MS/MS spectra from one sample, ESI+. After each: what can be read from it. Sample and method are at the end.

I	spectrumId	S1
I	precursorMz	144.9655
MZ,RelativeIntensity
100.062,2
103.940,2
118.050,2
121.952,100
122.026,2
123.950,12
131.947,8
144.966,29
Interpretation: Likely inorganic or metal-containing ion. Estimated probability 0.80. Retention 535 s.

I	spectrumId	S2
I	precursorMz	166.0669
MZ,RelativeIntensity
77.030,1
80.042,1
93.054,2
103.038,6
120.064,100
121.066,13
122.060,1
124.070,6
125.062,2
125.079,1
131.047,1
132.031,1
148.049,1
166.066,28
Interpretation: No confident formula. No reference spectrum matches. Retention 522 s.

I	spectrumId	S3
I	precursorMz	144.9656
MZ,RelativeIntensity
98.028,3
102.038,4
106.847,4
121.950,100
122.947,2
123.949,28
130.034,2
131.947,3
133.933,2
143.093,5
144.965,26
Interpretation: Likely inorganic or metal-containing ion. Estimated probability 0.80. Retention 534 s.

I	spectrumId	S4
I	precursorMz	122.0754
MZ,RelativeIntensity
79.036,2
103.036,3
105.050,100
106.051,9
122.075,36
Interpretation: Precursor loses NH3 to 105.050. Tentative composition C3H12N3S+. This scan alone may not settle the call. Retention 491 s.

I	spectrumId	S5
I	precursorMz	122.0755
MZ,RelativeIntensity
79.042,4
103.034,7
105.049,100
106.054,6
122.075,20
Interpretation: Precursor loses NH3 to 105.049. Tentative composition C3H12N3S+. This scan alone may not settle the call. Retention 492 s.

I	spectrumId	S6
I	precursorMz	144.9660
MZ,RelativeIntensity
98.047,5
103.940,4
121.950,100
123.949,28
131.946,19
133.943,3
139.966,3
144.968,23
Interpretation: Likely inorganic or metal-containing ion. Estimated probability 0.80. Retention 537 s.

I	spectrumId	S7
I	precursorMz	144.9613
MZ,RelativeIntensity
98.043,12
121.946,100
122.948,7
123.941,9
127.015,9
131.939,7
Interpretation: Likely inorganic or metal-containing ion. This scan alone may not settle the call. Estimated probability 0.76. Retention 504 s.

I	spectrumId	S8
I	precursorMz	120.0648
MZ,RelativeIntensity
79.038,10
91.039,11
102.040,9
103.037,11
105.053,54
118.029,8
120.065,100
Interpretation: Precursor loses NH3 to 103.037. Tentative composition C4H10NO3+. This scan alone may not settle the call. Retention 530 s.

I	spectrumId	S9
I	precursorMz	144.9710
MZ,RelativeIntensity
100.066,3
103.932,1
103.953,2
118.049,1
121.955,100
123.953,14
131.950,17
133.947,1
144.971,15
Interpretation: Likely inorganic or metal-containing ion. Estimated probability 0.80. Retention 566 s.

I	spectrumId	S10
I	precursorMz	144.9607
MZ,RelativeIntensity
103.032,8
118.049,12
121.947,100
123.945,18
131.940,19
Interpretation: Likely inorganic or metal-containing ion. Estimated probability 0.80. Retention 503 s.

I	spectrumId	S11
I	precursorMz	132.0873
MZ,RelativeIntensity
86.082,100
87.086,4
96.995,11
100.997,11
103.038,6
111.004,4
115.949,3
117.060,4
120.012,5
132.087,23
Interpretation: Precursor loses CH2O2 to 86.082. No confident formula. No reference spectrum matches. Retention 544 s.

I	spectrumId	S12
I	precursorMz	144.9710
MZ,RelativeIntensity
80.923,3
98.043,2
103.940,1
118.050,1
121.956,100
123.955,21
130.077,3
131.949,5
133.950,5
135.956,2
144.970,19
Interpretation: Likely inorganic or metal-containing ion. Estimated probability 0.80. Retention 568 s.

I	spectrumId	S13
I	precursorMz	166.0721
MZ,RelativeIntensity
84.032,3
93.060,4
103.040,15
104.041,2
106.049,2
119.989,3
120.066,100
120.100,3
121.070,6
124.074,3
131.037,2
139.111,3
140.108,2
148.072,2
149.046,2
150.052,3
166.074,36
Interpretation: Precursor loses CH2O2 to 120.066. Candidate ion formulas, none certain: C5H12NO5+ (score 0.29, explains 36%). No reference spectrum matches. Retention 550 s.

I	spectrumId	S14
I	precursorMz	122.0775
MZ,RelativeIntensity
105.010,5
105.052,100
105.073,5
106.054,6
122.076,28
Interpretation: Precursor loses NH3 to 105.052. Tentative composition C5H10F2N+. Estimated probability 0.62. Retention 506 s.

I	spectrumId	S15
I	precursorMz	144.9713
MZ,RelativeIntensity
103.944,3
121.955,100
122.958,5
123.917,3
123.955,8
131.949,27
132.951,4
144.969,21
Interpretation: Likely inorganic or metal-containing ion. Estimated probability 0.80. Retention 569 s.

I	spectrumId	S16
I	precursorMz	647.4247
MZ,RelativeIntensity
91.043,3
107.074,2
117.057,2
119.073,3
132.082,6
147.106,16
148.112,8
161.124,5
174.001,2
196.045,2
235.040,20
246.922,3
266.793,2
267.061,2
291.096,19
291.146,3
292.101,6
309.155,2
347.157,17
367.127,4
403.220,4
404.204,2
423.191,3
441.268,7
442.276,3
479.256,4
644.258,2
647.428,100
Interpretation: Small ions: 148.112 C10H14N+, 132.082 C9H10N+. No confident formula. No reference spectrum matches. Retention 561 s.

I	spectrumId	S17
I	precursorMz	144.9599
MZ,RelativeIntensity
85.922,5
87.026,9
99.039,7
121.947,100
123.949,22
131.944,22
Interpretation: Likely inorganic or metal-containing ion. Estimated probability 0.80. Retention 498 s.

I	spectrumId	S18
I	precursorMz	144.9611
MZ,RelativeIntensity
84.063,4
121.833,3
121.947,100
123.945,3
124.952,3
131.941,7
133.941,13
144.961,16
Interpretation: Likely inorganic or metal-containing ion. This scan alone may not settle the call. Estimated probability 0.74. Retention 502 s.

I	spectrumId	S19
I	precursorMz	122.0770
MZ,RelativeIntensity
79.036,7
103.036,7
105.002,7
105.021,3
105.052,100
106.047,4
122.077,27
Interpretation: Tentative composition C5H10F2N+. This scan alone may not settle the call. Retention 500 s.

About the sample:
Source given for the study: Homo sapiens
Mass spectrometer: maXis
Study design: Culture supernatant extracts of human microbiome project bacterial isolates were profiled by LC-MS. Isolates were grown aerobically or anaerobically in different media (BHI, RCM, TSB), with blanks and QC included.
Material: culture supernatant
Extract: SPE, 100% methanol elution
Strain: Lactobacillus gasseri SV-16A-US
Setting: aerobic
Method: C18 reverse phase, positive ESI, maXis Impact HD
Medium: tryptic soy broth
Project: HMP cultures full set
Accession: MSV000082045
